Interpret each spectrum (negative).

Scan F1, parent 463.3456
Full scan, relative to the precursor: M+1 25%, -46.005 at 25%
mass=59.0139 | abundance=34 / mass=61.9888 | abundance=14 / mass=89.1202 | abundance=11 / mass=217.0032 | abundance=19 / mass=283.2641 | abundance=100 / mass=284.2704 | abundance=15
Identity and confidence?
Tentative formulas, best first: C25H51O5S- 0.19. Observed at 1454 s. Collision energy 30.

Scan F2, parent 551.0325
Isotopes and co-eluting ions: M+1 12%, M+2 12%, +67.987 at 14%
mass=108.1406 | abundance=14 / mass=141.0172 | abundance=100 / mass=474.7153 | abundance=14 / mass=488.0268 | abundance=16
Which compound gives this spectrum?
Reads as salt cluster ion (C14H21O14Na6-). This scan alone may not settle the call. Estimated probability 0.74. Observed at 1454 s. Collision energy 30.

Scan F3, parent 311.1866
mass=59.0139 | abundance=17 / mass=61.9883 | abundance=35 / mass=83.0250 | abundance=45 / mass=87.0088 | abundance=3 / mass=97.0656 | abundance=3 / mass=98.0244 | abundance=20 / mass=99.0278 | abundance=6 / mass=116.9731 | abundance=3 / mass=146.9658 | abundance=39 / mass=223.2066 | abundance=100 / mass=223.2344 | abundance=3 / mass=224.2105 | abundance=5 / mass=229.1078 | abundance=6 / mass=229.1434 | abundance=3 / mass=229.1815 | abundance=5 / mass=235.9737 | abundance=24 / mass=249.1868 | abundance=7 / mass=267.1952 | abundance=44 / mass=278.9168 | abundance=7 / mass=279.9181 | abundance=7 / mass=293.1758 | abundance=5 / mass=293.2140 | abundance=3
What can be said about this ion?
Tentative composition C17H27O5-. The spectrum may be mixed. Observed at 1454 s. Collision energy 30.

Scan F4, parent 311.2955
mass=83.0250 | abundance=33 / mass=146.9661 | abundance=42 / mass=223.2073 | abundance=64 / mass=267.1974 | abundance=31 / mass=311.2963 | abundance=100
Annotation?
The ion is C20H39O2-. The spectrum may be mixed. Observed at 1454 s. Collision energy 30.

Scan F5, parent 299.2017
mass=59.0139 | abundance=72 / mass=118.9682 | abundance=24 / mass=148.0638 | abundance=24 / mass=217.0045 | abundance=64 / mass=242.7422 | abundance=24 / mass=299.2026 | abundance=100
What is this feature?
Tentative composition C20H27O2-. This scan alone may not settle the call. The spectrum may be mixed. Observed at 1454 s. Collision energy 30.

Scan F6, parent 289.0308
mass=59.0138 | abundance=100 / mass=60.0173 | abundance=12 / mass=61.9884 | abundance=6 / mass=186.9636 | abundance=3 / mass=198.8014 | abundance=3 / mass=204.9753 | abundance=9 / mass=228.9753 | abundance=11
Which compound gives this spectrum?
Tentative formulas, best first: C9H9N2O9- 0.27. The spectrum may be mixed. Observed at 1455 s. Collision energy 30.

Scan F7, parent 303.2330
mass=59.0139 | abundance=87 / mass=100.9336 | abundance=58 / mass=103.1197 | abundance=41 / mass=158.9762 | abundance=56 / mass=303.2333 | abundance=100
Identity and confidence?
Tentative composition C20H31O2-. This scan alone may not settle the call. The spectrum may be mixed. Observed at 1454 s. Collision energy 30.

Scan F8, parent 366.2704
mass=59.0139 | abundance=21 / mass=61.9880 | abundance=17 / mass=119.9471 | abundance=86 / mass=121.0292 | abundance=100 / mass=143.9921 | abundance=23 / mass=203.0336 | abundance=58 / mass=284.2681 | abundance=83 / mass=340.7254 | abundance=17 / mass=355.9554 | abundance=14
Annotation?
Unknown. The spectrum may be mixed. Observed at 1454 s. Collision energy 30.

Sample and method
Source: Caenorhabditis elegans
Acquired on: Thermo Orbitrap ID-X Tribrid
Sample: material: whole worms (day 1 adults); medium: NGM plates with OP50, 51 mM NaCl; time: day 1 adult; genotype: osm-8(dr170) mutant; method: negative mode lipidomics, C18; chromatography: Reversed phase; Thermo Accucore Vanquish C18+ UHPLC (100 x 2.1mm, 1.5um)
Study: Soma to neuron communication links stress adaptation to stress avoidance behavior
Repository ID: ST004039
